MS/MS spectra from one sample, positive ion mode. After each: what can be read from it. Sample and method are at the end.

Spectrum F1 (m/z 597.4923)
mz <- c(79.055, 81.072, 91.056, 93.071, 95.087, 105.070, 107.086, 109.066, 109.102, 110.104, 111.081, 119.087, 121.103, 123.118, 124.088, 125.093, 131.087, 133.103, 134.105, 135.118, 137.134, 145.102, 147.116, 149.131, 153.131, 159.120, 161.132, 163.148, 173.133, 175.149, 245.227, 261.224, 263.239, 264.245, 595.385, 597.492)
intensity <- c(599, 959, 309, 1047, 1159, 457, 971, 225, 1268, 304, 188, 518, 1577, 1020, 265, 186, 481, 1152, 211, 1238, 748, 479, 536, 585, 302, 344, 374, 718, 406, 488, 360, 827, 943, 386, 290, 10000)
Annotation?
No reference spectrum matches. No formula scored well. Low-mass fragments fit 173.133 C13H17+, 163.148 C12H19+, 161.132 C12H17+, 147.116 C11H15+, 145.102 C11H13+, 123.118 C9H15+, 111.081 C7H11O+, 109.066 C7H9O+, 107.086 C8H11+, 105.070 C8H9+, 93.071 C7H9+, 79.055 C6H7+. tR 11.3 min.

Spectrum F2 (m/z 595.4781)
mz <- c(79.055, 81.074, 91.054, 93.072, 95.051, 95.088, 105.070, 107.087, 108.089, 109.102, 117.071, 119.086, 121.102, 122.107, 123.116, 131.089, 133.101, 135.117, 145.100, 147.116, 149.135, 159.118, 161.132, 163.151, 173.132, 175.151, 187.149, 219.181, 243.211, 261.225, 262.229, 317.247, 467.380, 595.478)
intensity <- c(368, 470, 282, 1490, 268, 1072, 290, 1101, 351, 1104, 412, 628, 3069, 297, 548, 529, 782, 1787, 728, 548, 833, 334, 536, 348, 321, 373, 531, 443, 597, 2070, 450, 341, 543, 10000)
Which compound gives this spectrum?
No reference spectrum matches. No formula scored well. Low-mass fragments fit 173.132 C13H17+, 161.132 C12H17+, 147.116 C11H15+, 135.117 C10H15+, 133.101 C10H13+, 123.116 C9H15+, 121.102 C9H13+, 119.086 C9H11+, 117.071 C9H9+, 109.102 C8H13+, 105.070 C8H9+, 91.054 C7H7+, 79.055 C6H7+. tR 11.5 min.

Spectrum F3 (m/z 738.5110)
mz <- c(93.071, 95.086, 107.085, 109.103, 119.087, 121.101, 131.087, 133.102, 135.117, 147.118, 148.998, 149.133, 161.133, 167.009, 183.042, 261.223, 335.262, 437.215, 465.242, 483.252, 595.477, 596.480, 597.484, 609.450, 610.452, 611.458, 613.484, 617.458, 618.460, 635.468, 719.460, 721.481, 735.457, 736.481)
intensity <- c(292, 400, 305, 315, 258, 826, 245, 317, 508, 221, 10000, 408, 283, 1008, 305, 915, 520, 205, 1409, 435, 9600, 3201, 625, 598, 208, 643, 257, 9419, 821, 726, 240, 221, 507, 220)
ion <- c(NA, "C7H11+", NA, NA, NA, "C9H13+", NA, NA, "C10H15+", NA, NA, "C11H17+", NA, NA, NA, "C18H29O+", NA, NA, "C25H38O6P+", "C25H40O7P+", "C35H66NO4P+•", NA, NA, NA, NA, "C39H64O3P+", NA, NA, NA, NA, NA, NA, NA, NA)
What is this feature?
Tentative composition C41H73NO8P+. Confidence 0.84. tR 11.6 min.

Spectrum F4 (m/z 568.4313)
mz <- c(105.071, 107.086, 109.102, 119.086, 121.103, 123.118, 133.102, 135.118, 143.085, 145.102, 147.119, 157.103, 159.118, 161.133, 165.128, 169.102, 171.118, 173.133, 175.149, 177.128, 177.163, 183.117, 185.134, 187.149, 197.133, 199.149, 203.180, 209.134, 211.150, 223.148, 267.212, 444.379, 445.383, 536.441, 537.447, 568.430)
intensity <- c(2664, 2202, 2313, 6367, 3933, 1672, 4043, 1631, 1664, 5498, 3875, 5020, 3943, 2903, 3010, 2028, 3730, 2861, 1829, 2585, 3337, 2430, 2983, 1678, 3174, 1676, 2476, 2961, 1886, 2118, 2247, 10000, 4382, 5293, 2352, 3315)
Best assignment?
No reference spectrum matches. No formula scored well. Low-mass fragments fit 173.133 C13H17+, 169.102 C13H13+, 161.133 C12H17+, 145.102 C11H13+, 143.085 C11H11+, 135.118 C10H15+, 133.102 C10H13+, 119.086 C9H11+, 109.102 C8H13+, 107.086 C8H11+, 105.071 C8H9+. tR 11.7 min.

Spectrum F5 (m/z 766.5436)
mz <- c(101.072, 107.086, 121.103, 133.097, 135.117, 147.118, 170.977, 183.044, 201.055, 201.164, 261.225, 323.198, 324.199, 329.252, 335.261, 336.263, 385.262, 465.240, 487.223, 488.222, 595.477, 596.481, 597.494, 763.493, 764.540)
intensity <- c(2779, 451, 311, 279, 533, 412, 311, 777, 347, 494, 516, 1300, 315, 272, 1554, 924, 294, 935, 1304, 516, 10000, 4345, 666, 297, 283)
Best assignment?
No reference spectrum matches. No formula scored well. Low-mass fragments fit 135.117 C10H15+, 101.072 C4H9N2O+. tR 11.8 min.

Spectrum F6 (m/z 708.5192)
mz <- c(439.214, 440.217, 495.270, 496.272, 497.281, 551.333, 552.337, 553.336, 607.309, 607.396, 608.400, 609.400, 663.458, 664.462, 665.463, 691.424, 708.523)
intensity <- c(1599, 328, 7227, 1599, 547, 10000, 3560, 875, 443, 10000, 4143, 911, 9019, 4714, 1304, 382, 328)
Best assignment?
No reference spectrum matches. Candidate ion formulas, none certain: C37H75NO9P+, score 0.33. tR 11.8 min.

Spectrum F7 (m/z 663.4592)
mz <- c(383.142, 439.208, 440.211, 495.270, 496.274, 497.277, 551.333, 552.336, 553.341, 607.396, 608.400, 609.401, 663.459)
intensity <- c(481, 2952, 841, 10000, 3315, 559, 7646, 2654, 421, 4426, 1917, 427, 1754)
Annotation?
Likely Tris(2,4-di-tert-butylphenyl)phosphate, CC(C)(C)c1ccc(OP(=O)(Oc2ccc(C(C)(C)C)cc2C(C)(C)C)Oc2ccc(C(C)(C)C)cc2C(C)(C)C)c(C(C)(C)C)c1 (C42H63O4P, [M+H]+). tR 11.8 min.

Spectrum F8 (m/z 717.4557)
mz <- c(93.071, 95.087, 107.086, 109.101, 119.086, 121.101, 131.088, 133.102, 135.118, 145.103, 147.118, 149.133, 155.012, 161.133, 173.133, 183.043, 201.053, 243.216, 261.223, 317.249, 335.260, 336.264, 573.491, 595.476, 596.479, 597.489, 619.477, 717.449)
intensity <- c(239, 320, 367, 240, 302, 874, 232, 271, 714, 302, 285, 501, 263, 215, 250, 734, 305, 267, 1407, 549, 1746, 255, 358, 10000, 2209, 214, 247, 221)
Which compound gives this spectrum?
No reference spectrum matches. No formula scored well. Low-mass fragments fit 149.133 C11H17+, 135.118 C10H15+, 121.101 C9H13+. tR 12.0 min.

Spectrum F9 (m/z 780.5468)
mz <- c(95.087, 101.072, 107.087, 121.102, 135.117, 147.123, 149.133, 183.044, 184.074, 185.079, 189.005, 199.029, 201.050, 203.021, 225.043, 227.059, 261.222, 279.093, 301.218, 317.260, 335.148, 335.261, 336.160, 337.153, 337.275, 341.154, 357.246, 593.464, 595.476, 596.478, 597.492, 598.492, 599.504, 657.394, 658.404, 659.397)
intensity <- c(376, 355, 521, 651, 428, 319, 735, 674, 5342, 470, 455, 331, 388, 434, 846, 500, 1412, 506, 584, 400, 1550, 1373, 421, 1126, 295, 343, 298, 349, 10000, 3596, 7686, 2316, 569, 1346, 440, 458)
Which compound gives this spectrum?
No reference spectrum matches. No formula scored well. Low-mass fragments fit 149.133 C11H17+, 121.102 C9H13+. tR 12.1 min.

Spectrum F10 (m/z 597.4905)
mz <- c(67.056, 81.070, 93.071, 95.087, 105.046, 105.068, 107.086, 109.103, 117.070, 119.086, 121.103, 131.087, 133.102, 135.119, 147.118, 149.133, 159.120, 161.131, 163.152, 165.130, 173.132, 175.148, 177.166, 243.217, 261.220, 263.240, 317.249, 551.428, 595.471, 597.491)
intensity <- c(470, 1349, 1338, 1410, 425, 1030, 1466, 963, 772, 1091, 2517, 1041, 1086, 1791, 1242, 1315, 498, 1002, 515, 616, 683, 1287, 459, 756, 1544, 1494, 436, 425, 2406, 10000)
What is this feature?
Ion formula C39H65O4+; adduct and structure open. tR 12.2 min.

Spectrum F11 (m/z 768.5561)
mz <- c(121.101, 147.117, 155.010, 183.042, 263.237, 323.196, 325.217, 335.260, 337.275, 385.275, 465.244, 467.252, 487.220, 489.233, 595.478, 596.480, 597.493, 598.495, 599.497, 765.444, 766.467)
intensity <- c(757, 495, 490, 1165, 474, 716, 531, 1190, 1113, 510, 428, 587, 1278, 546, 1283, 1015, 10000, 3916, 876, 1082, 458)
ion <- c("C9H13+", "C11H15+", "C3H8O5P+", "C5H12O5P+", "C18H31O+", NA, "C22H29O2+", "C21H35O3+", "C21H37O3+", "C25H37O3+", NA, NA, NA, NA, NA, "C35H67NO4P+", "C42H63NO+•", NA, NA, NA, NA)
Which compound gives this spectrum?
Tentative composition C43H79NO8P+. Confidence 0.78. tR 12.3 min.

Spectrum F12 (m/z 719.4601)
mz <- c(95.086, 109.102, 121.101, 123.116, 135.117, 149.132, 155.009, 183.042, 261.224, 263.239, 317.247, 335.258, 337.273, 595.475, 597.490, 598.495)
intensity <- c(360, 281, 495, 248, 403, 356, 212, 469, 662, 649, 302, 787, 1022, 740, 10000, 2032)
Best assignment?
Tentative composition C39H69NaO8P+. tR 12.6 min.

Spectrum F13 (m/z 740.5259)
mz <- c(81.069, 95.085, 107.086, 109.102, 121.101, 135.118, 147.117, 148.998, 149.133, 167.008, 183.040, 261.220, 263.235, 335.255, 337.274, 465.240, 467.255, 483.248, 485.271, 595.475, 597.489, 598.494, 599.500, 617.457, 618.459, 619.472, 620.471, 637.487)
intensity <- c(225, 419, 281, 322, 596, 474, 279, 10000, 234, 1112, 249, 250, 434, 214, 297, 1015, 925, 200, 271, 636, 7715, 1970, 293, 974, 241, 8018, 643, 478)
ion <- c(NA, "C7H11+", NA, NA, "C9H13+", NA, NA, NA, NA, NA, NA, NA, NA, NA, NA, NA, "C25H40O6P+", NA, NA, "C39H63O4+", NA, NA, NA, "C34H66O7P+", NA, "C34H68O7P+", "C40H62NO4+", "C41H65O5+")
What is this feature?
Tentative composition C41H75NO8P+. Another ion of the same compound would help confirm this. Confidence 0.72. tR 12.7 min.

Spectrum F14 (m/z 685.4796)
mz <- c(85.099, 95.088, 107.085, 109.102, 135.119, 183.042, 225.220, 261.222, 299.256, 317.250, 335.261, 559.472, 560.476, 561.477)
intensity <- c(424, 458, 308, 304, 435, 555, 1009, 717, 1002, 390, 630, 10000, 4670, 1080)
ion <- c(NA, NA, NA, NA, NA, "C5H12O5P+", NA, "C18H29O+", NA, NA, NA, "C36H63O4+", NA, NA)
Which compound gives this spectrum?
Tentatively CCC=CCC=CCC=CCCCCCCCC(=O)OC(COC(=O)CCCCCCCCCCCCCC)COP(=O)(O)OCC or a related isomer (C38H69O8P, [M+H]+). Confidence 0.52. tR 12.9 min.
Ranked candidates for C38H69O8P [M+H]+: CCC=CCC=CCC=CCCCCCCCC(=O)OC(COC(=O)CCCCCCCCCCCCCC)COP(=O)(O)OCC, p=0.52; other, p=0.48

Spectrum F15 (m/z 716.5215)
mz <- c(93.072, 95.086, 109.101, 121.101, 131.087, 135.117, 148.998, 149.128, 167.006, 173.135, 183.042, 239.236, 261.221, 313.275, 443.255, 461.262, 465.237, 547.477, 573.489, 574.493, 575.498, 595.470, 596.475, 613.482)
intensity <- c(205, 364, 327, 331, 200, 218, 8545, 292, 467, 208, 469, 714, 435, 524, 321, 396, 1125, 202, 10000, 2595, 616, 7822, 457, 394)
ion <- c(NA, NA, NA, NA, NA, NA, NA, NA, NA, NA, "C5H12O5P+", "C16H31O+", "C18H29O+", "C19H37O3+", NA, NA, NA, NA, "C37H65O4+", NA, NA, "C32H68O7P+", NA, NA)
Identity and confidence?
Tentative composition C39H75NO8P+. Confidence 0.76. tR 13.0 min.
Ranked candidates for C39H71O8P [M+NH4]+: CCC=CCC=CCC=CCCCCCCCC(=O)OC(COC(=O)CCCCCCCCCCCCCCC)COP(=O)(O)OCC, p=0.30; other, p=0.70

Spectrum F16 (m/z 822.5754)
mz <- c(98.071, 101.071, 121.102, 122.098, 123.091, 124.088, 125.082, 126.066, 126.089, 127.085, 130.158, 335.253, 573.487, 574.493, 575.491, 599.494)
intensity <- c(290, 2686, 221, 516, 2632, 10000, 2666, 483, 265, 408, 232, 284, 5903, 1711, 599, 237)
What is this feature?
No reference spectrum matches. No formula scored well. Low-mass fragments fit 125.082 C5H9N4+, 123.091 C7H11N2+, 101.071 C4H9N2O+. tR 13.0 min.

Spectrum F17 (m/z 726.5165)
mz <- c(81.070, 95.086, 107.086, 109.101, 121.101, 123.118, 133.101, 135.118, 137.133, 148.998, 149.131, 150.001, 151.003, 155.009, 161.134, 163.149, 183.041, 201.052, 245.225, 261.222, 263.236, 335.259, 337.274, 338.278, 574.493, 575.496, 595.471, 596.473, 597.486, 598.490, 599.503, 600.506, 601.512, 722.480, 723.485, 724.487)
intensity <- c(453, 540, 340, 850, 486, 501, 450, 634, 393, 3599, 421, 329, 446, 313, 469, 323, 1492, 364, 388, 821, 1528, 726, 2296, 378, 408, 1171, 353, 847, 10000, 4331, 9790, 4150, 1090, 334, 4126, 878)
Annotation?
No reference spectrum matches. No formula scored well. Low-mass fragments fit 135.118 C10H15+, 123.118 C9H15+, 109.101 C8H13+, 95.086 C7H11+. tR 13.1 min.

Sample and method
Source given for the study: food metagenome
Acquired on: maXis
Study design: Untargeted metabolomics survey of many fruits, vegetables and herbs as part of the Global FoodOmics project. Each food item is extracted with ethanol and profiled by LC-MS/MS, with solvent blanks between samples.
Preparation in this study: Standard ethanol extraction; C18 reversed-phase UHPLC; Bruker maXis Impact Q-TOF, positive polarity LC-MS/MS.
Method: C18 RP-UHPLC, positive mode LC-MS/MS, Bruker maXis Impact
Extract: ethanol
Material: zucchini
Project: GFOP - Food - Plate2 fruit vegetable
